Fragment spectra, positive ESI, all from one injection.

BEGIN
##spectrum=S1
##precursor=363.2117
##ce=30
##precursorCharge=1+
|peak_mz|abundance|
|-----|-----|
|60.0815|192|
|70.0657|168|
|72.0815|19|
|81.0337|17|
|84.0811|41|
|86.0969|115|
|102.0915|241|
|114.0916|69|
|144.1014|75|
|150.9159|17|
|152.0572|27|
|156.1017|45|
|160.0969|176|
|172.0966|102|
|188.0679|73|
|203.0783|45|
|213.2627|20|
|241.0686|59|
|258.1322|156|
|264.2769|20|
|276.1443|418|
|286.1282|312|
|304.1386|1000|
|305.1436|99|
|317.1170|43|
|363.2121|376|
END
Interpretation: Losses from the precursor: C3H9N to 304.1386. Formula candidates: C16H31N2O7+ (72% of fragment height). Top candidate: [M+H]+ of C16H30N2O7. Assuming C16H31N2O7+: fragment formulas: 304.1386 C13H22NO7+, 286.1282 C13H20NO6+, 276.1443 C12H22NO6+, 172.0966 C8H14NO3+, 160.0969 C7H14NO3+, 156.1017 C8H14NO2+, 144.1014 C7H14NO2+, 114.0916 C6H12NO+, 102.0915 C5H12NO+, 86.0969 C5H12N+, 84.0811 C5H10N+, 70.0657 C4H8N+, 60.0815 C3H10N+. tR 344 s.

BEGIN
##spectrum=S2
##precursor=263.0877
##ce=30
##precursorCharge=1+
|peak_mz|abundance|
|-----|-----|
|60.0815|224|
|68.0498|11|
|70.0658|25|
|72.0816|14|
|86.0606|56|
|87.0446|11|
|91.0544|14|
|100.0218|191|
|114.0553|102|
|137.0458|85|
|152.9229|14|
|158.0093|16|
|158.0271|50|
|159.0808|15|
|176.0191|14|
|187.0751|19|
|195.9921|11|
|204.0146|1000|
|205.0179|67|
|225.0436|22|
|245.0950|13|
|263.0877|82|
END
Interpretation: Losses from the precursor: C3H9N to 204.0146. Formula candidates: C10H19N2O2S2+ (64% of fragment height). Assuming C10H19N2O2S2+: fragments: 204.0146 C7H10NO2S2+, 158.0271 C6H8NO2S+, 137.0458 C5H13S2+, 114.0553 C5H8NO2+, 100.0218 C4H6NS+, 86.0606 C4H8NO+, 60.0815 C3H10N+. tR 362 s.

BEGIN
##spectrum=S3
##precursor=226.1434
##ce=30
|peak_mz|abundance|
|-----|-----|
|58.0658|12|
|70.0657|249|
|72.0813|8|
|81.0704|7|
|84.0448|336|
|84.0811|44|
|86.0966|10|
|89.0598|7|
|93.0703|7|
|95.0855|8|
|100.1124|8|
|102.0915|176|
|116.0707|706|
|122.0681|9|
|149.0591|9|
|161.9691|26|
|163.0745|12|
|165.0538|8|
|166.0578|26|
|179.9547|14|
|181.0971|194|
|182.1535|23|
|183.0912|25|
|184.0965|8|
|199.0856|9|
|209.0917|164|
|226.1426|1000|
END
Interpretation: Tentative composition C12H20NO3+. tR 363 s.
Peaks: 70.0657 C4H8N+ | 84.0448 C4H6NO+ | 84.0811 C5H10N+ | 102.0915 C5H12NO+ | 116.0707 C5H10NO2+ | 226.1426 C12H20NO3+ (precursor)

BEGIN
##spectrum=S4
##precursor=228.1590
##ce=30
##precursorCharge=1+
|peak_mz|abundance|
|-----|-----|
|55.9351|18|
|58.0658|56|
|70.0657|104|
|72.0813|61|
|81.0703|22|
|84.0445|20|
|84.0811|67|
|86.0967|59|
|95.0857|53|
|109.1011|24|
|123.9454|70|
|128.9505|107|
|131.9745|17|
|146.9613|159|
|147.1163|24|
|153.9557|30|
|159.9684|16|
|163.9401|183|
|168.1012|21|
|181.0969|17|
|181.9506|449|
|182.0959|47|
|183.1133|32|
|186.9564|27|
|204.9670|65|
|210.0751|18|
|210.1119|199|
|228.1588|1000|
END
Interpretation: Tentative composition C12H22NO3+. The spectrum may be mixed. tR 345 s.

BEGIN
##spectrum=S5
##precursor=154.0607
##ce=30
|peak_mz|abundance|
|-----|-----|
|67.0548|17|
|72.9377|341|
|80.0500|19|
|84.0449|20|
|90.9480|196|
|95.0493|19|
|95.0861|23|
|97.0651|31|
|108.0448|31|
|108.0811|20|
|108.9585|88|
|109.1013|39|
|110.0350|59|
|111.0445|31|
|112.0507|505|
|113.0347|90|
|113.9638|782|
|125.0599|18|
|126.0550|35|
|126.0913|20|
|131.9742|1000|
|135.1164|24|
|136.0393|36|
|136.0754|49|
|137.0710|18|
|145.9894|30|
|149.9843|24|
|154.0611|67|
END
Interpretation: Composition C6H8N3O2+; not identified further. Another ion of the same compound would help confirm this. Much of the strong signal is not assigned to this ion. tR 352 s.

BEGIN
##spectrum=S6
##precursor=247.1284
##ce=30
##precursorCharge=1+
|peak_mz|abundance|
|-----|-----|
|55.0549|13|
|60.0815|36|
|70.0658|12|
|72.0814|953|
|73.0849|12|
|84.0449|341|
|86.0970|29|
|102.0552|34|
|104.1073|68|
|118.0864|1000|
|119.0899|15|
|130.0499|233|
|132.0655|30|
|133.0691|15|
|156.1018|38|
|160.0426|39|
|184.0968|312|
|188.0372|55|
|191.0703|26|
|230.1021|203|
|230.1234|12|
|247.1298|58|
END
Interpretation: [M+H]+ of C10H18N2O5, probably gamma-glutamylvaline, CC(C)C(NC(=O)CCC(N)C(=O)O)C(=O)O. tR 330 s.
Possible structures for C10H18N2O5 [M+H]+ (probability): gamma-glutamylvaline, CC(C)C(NC(=O)CCC(N)C(=O)O)C(=O)O (70%) | 2-amino-5-[[(1S)-1-carboxybutyl]amino]-5-oxopentanoic acid, CCCC(NC(=O)CCC(N)C(=O)O)C(=O)O (4%) | something else (26%)
Peaks: 72.0814 C4H10N+ valine immonium | 84.0449 C4H6NO+ | 104.1073 C5H14NO+ | 118.0864 C5H12NO2+ from *NC(C(=O)O)C(C)C | 130.0499 C5H8NO3+ from *C(=O)CCC(N)C(=O)O | 184.0968 C9H14NO3+ loss of CH5NO2 | 230.1021 C10H16NO5+ loss of NH3 | 247.1298 C10H19N2O5+ (precursor)

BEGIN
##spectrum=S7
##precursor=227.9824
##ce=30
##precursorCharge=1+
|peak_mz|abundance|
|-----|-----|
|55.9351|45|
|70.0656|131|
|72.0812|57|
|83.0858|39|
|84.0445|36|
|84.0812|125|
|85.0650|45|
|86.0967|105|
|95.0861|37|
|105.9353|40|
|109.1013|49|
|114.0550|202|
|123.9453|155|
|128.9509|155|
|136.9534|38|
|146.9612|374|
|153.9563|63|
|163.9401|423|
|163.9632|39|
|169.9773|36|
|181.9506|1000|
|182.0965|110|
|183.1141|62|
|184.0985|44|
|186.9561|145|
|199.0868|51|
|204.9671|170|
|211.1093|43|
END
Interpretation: Reads as inorganic or metal-containing ion. The spectrum may be mixed. tR 355 s.

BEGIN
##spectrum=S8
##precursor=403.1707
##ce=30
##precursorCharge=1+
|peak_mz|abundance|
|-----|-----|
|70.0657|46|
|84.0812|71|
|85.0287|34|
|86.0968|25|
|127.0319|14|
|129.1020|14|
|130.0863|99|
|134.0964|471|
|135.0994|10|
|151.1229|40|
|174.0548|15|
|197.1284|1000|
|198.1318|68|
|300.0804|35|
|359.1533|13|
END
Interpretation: Formula candidates: C17H27N2O9+ (81% of fragment height). Assuming C17H27N2O9+: peaks explained: 197.1284 C10H17N2O2+, 151.1229 C9H15N2+, 134.0964 C9H12N+, 130.0863 C6H12NO2+, 84.0812 C5H10N+, 70.0657 C4H8N+. tR 360 s.

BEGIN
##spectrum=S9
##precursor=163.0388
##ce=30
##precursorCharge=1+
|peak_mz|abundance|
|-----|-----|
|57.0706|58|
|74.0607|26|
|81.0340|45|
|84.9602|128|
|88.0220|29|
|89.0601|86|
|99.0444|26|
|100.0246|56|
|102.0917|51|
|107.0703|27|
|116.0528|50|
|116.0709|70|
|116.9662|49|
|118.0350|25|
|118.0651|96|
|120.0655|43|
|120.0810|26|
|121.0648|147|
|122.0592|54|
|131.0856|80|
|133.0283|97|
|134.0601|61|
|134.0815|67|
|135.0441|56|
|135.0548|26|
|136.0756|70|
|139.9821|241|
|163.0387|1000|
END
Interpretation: Losses from the precursor: CH2O to 133.0283. Low-mass fragments fit 116.0709 C5H10NO2+, 99.0444 C5H7O2+, 89.0601 C4H9O2+, 81.0340 C5H5O+, 74.0607 C3H8NO+. The spectrum may be mixed. tR 331 s.

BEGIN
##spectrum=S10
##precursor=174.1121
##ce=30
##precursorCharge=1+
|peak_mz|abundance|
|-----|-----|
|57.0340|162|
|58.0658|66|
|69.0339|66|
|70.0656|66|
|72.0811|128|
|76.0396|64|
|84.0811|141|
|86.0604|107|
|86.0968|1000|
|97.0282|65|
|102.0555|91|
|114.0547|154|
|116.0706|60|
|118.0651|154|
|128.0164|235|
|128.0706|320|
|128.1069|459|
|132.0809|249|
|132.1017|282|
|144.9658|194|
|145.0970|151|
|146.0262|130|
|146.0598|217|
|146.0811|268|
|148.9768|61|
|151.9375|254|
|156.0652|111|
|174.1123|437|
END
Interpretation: Tentative composition C8H16NO3+. The call may need more than this one scan. The spectrum may be mixed. tR 346 s.
Possible structures for C8H15NO3 [M+H]+ (probability): N-acetyl-l-leucine, CC(=O)NC(CC(C)C)C(=O)O (24%) | N-Acetyl-allo-isoleucine, CCC(C)C(NC(C)=O)C(=O)O (8%) | N-acetyl-d-norleucine, CCCCC(NC(C)=O)C(=O)O (3%) | something else (65%)
Peaks: 57.0340 C3H5O+ | 58.0658 C3H8N+ | 69.0339 C4H5O+ | 70.0656 C4H8N+ | 72.0811 C4H10N+ | 76.0396 C2H6NO2+ loss of C6H10O | 84.0811 C5H10N+ loss of C3H6O3 | 86.0604 C4H8NO+ loss of C4H8O2 | 86.0968 C5H12N+ loss of C3H4O3 | 97.0282 C5H5O2+ loss of C3H11NO | 102.0555 C4H8NO2+ loss of C4H8O | 114.0547 C5H8NO2+ loss of C3H8O | 116.0706 C5H10NO2+ loss of C3H6O | 128.0706 C6H10NO2+ loss of C2H6O | 128.1069 C7H14NO+ loss of CH2O2 | 132.1017 C6H14NO2+ loss of C2H2O | 146.0811 C6H12NO3+ loss of C2H4 | 174.1123 C8H16NO3+ (precursor)

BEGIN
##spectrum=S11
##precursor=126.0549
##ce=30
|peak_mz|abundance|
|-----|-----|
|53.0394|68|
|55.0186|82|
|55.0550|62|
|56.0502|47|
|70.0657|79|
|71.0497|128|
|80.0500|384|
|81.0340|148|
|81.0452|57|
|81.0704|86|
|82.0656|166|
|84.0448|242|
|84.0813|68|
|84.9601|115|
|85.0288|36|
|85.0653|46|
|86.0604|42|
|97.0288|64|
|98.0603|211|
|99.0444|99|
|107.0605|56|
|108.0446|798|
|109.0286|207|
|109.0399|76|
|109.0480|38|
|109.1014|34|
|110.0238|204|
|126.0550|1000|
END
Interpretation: Ion C6H8NO2+, likely [M+H]+ of C6H7NO2; structure open. tR 358 s.
Peaks: 53.0394 C4H5+ loss of C2H3NO2 | 55.0186 C3H3O+ loss of C3H5NO | 55.0550 C4H7+ loss of C2HNO2 | 56.0502 C3H6N+ loss of C3H2O2 | 70.0657 C4H8N+ loss of C2O2 | 71.0497 C4H7O+ loss of C2HNO | 80.0500 C5H6N+ loss of CH2O2 | 81.0340 C5H5O+ loss of CH3NO | 82.0656 C5H8N+ loss of CO2 | 84.0448 C4H6NO+ loss of C2H2O | 85.0288 C4H5O2+ loss of C2H3N | 97.0288 C5H5O2+ loss of CH3N | 98.0603 C5H8NO+ loss of CO | 99.0444 C5H7O2+ loss of HCN | 108.0446 C6H6NO+ loss of H2O | 109.0286 C6H5O2+ loss of NH3 | 110.0238 C5H4NO2+ loss of CH4 | 126.0550 C6H8NO2+ (precursor)

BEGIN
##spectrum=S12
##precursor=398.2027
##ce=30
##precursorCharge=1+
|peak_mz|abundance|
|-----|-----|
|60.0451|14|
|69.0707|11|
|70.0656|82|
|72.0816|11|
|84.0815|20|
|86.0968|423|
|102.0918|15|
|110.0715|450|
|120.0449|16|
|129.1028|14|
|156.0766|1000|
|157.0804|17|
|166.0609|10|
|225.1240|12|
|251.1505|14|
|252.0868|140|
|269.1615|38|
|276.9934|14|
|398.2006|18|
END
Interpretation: [M+H]+ of C17H27N5O6; a weak lead is CC(C)CC(NC(=O)C(N)CCC(=O)O)C(=O)NC(Cc1cnc[nH]1)C(=O)O or something close to it. tR 359 s.
Peaks: 70.0656 C4H8N+ | 86.0968 C5H12N+ | 110.0715 C5H8N3+ | 156.0766 C6H10N3O2+ | 252.0868 C12H14NO5+ | 398.2006 C17H28N5O6+ (precursor)

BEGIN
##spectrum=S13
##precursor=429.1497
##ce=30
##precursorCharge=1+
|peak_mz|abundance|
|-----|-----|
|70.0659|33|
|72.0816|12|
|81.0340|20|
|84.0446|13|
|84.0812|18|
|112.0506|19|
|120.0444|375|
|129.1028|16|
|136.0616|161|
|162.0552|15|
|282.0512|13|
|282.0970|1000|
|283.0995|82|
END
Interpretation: Low-mass fragments fit 136.0616 C5H6N5+. Formula candidates: C20H22FN6O2S+ (92% of fragment height). tR 334 s.

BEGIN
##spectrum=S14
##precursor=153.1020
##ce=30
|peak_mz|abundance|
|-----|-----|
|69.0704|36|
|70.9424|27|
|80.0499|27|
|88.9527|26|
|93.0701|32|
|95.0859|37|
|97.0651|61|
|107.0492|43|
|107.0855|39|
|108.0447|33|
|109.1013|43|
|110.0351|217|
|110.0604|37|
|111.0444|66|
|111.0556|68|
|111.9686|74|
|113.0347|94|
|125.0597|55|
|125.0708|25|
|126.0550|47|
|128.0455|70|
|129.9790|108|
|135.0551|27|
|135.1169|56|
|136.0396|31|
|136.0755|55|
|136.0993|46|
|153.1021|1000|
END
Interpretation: Composition C8H13N2O+; not identified further. Another ion of the same compound would help confirm this. The spectrum may be mixed. tR 361 s.

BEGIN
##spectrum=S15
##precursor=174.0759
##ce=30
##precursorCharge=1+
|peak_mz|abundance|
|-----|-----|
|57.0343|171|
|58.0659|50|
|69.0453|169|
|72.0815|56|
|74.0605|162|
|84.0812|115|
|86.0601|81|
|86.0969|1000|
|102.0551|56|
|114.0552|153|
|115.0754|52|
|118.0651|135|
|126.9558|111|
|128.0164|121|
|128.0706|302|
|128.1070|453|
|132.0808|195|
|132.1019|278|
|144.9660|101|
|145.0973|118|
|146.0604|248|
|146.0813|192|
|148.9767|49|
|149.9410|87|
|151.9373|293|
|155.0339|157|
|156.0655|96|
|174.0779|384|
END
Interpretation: Ion C7H12NO4+, likely [M+H]+ of C7H11NO4; structure open. The spectrum may be mixed. tR 362 s.

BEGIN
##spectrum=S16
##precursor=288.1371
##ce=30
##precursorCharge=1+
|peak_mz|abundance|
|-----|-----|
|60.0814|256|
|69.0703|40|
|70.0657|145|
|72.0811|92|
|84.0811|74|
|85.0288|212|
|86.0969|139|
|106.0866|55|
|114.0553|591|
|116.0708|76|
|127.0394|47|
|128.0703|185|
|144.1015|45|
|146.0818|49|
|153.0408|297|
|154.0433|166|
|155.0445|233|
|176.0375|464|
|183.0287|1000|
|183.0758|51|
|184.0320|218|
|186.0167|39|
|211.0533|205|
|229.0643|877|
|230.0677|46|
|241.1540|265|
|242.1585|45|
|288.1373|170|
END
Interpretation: Losses from the precursor: C3H9N to 229.0643. Low-mass fragments fit 116.0708 C5H10NO2+, 114.0553 C5H8NO2+, 106.0866 C4H12NO2+, 86.0969 C5H12N+, 85.0288 C4H5O2+, 84.0811 C5H10N+, 72.0811 C4H10N+, 70.0657 C4H8N+, 60.0814 C3H10N+. tR 334 s.

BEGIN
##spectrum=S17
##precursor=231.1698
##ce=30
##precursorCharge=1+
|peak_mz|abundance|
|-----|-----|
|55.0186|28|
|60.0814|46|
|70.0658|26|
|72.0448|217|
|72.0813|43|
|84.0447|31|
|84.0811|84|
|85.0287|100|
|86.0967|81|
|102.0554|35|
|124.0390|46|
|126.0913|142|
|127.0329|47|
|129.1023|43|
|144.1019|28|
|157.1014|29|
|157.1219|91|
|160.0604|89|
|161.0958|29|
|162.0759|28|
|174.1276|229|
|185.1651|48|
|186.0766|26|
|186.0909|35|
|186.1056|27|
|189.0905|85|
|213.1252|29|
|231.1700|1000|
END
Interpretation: Composition C11H23N2O3+; not identified further. tR 356 s.
Peaks: 55.0186 C3H3O+ | 60.0814 C3H10N+ | 70.0658 C4H8N+ | 72.0448 C3H6NO+ | 72.0813 C4H10N+ | 84.0447 C4H6NO+ | 84.0811 C5H10N+ | 85.0287 C4H5O2+ | 86.0967 C5H12N+ | 102.0554 C4H8NO2+ | 124.0390 C6H6NO2+ | 126.0913 C7H12NO+ | 129.1023 C6H13N2O+ | 144.1019 C7H14NO2+ loss of C4H9NO | 157.1219 C9H17O2+ loss of C2H6N2O | 185.1651 C10H21N2O+ loss of CH2O2 | 231.1700 C11H23N2O3+ (precursor)

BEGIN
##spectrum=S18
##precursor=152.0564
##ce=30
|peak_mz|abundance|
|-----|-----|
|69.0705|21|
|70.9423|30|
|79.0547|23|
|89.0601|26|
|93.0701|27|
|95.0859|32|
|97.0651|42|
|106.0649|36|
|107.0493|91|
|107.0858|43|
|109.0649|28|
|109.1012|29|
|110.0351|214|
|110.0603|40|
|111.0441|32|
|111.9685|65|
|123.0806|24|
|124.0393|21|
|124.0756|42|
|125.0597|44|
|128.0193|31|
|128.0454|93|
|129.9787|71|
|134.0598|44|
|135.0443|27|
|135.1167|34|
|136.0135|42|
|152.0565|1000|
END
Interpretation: Tentative composition C5H6N5O+. The spectrum may be mixed. tR 331 s.

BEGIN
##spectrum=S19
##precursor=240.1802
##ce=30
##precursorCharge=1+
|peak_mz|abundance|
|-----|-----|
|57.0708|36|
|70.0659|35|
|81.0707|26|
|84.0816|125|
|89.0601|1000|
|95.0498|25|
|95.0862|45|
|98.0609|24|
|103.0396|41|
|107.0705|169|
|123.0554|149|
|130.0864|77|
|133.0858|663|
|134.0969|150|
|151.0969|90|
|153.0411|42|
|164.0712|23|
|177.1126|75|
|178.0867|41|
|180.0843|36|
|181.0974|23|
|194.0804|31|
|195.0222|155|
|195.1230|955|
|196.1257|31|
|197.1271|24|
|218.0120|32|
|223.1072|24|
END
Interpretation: [M+NH4]+ of C10H22O5, probably 3,6,9,12-Tetraoxatetradecan-1-ol, CCOCCOCCOCCOCCO. tR 361 s.
Possible structures for C10H22O5 [M+NH4]+ (probability): 3,6,9,12-Tetraoxatetradecan-1-ol, CCOCCOCCOCCOCCO (70%) | something else (30%)
Peaks: 89.0601 C4H9O2+ | 95.0862 C7H11+ | 103.0396 C4H7O3+ | 107.0705 C4H11O3+ from *OCCOCCO | 151.0969 C6H15O4+ from *OCCOCCOCCO | 177.1126 C8H17O4+ loss of C2H9NO | 195.1230 C8H19O5+ loss of C2H7N

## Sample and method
Source: Mus musculus
Mass spectrometer: Thermo Q Exactive Orbitrap
Method: positive mode
Strain: C57BL/6
Time: day 21 after surgery
Treatment: unilateral ischemia-reperfusion (UIR)
Material: kidney
Run details: fg-4592(10 mg/kg): 10
Data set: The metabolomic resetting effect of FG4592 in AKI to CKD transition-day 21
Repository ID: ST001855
